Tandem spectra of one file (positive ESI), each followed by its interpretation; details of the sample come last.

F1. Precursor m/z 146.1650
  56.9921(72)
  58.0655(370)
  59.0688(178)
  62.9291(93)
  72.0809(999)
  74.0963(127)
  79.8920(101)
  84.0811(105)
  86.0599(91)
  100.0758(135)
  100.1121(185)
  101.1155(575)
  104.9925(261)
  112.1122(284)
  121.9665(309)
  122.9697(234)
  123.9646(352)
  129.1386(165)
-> Fragments: 129.1386 C7H17N2+, 100.1121 C6H14N+, 74.0963 C4H12N+, 72.0809 C4H10N+, 58.0655 C3H8N+. [M+H]+ of C7H19N3; probably spermidine, NCCCCNCCCN or a near isomer. Some main peaks are unassigned, so the spectrum may be mixed. The spectrum may be mixed. Eluted at 0.1 min. Collision energy 40.

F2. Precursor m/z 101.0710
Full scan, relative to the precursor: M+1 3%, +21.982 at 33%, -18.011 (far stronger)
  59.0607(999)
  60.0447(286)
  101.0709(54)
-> Losses from the precursor: C2H2O to 59.0607. Likely formula C4H8N2O ([M+H]+, ion C4H9N2O+). A better scan would help confirm this. (p = 0.91). Eluted at 0.7 min. Collision energy 40.
Chance of each structure for C4H8N2O [M+H]+: N-(methyliminomethyl)acetamide, CN=CNC(C)=O 0.07; N-(1-aminoethylidene)acetamide, CC(=O)N=C(C)N 0.05; something else 0.88

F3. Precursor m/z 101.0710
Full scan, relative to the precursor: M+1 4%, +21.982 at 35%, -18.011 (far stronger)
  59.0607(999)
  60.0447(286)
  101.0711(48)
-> Losses from the precursor: C2H2O to 59.0607. Likely formula C4H8N2O ([M+H]+, ion C4H9N2O+). A better scan would help confirm this. (p = 0.91). Eluted at 1.0 min. Collision energy 40.
Chance of each structure for C4H8N2O [M+H]+: N-(methyliminomethyl)acetamide, CN=CNC(C)=O 0.07; N-(1-aminoethylidene)acetamide, CC(=O)N=C(C)N 0.05; something else 0.88

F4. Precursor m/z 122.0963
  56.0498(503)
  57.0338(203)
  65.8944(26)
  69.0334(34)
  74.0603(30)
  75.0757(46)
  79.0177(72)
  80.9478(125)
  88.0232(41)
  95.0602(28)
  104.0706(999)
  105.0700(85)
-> Composition C8H12N+; not identified further. The spectrum may be mixed. Eluted at 1.4 min. Collision energy 40.

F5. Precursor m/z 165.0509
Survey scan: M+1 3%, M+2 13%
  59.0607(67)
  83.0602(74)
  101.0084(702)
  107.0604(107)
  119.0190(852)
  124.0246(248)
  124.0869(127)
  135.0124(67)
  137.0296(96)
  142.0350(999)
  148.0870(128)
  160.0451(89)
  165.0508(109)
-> Reads as magnesium adduct ion (MgC6H9N2O2+). (p = 0.94). Eluted at 1.6 min. Collision energy 40.

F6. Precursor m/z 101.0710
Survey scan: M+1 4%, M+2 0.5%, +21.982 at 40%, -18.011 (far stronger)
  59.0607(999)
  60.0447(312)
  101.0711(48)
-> Losses from the precursor: C2H2O to 59.0607. Composition C4H9N2O+; not identified further. A better scan would help confirm this. (p = 0.98). Eluted at 1.6 min. Collision energy 40.

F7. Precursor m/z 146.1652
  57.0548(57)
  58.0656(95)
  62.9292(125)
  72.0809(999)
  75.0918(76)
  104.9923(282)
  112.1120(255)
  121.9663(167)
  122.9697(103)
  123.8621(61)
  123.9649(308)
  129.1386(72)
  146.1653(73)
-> spermidine, NCCCCNCCCN or a close isomer (C7H19N3, [M+H]+). The spectrum may be mixed. Eluted at 1.8 min. Collision energy 40.

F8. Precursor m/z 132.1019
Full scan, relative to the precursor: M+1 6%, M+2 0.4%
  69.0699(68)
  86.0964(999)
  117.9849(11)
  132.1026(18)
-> Losses from the precursor: CH2O2 to 86.0964. Fragments: 86.0964 C5H12N+, 69.0699 C5H9+. Likely formula C6H13NO2 ([M+H]+, ion C6H14NO2+). Class: Carboxylic acids and derivatives. (p = 0.77). Eluted at 1.9 min. Collision energy 40.
Chance of each structure for C6H13NO2 [M+H]+: Leucine, CC(C)CC(N)C(=O)O 0.34; Isoleucine, CCC(C)C(N)C(=O)O 0.08; Norleucine, CCCCC(N)C(=O)O 0.04; something else 0.54

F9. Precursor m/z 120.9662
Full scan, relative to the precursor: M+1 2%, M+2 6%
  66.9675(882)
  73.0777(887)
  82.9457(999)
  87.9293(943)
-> Likely inorganic or metal-containing ion. (p = 0.65). Eluted at 2.0 min. Collision energy 40.

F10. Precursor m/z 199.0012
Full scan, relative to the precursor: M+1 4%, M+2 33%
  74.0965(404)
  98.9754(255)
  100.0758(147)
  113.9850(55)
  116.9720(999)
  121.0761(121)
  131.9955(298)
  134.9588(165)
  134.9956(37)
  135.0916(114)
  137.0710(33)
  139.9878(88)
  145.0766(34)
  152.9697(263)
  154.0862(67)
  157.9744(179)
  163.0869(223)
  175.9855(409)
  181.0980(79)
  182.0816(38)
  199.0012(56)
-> Likely inorganic or metal-containing ion. (p = 0.80). Eluted at 2.4 min. Collision energy 40.

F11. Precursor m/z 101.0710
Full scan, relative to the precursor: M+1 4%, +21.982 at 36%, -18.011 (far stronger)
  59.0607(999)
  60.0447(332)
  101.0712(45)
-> Losses from the precursor: C2H2O to 59.0607. Composition C4H9N2O+; not identified further. A better scan would help confirm this. (p = 0.98). Eluted at 2.4 min. Collision energy 40.

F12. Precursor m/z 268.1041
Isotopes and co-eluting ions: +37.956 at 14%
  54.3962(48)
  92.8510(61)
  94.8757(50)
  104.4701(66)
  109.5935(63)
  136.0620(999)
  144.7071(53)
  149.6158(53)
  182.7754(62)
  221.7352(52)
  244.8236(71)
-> Losses from the precursor: C5H8O4 to 136.0620. Composition C10H14N5O4+; not identified further. (p = 0.96). Eluted at 2.6 min. Collision energy 40.
Chance of each structure for C10H13N5O4 [M+H]+: 2-(hydroxymethyl)-5-(2-imino-1H-purin-9-yl)oxolane-3,4-diol, N=c1nc2c(c[nH]1)ncn2C1OC(CO)C(O)C1O 0.12; Adenosine, Nc1ncnc2c1ncn2C1OC(CO)C(O)C1O 0.08; Nc1nncc2c1ncn2C1OC(CO)C(O)C1O 0.04; something else 0.76

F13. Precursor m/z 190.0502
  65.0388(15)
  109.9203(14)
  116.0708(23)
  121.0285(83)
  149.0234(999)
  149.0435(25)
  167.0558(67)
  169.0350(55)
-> Ion formula probably C10H8NO3+. (p = 0.66). Eluted at 3.0 min. Collision energy 40.

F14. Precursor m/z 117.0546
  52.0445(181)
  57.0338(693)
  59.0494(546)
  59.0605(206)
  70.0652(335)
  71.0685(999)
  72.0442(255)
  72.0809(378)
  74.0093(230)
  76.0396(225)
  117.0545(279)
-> Losses from the precursor: C2H4O2 to 57.0338. By mass alone: 76.0396 C2H6NO2+, 72.0442 C3H6NO+, 59.0605 C2H7N2+, 59.0494 C3H7O+, 57.0338 C3H5O+. Formula: undetermined. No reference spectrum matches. The spectrum may be mixed. Eluted at 3.4 min. Collision energy 40.

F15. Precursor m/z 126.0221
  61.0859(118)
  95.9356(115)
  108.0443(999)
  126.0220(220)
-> Ion formula probably C2H8NO3S+. Eluted at 3.5 min. Collision energy 40.

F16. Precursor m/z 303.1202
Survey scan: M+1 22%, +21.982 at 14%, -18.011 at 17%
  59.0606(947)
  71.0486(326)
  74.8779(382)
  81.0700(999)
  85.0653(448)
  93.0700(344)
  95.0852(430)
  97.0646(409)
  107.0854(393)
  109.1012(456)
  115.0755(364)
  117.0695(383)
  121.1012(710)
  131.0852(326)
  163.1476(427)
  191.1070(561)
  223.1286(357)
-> Ion formula probably C15H20NaO5+. (p = 0.65). Eluted at 3.6 min. Collision energy 40.

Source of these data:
Source: Mus musculus
Instrument: Thermo Q Exactive Plus Orbitrap
Study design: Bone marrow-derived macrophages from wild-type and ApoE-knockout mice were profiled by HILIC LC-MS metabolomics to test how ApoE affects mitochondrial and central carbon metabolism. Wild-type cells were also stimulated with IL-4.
Genotype: ApoE knockout
Treatment: untreated
Material: bone marrow-derived macrophages
Run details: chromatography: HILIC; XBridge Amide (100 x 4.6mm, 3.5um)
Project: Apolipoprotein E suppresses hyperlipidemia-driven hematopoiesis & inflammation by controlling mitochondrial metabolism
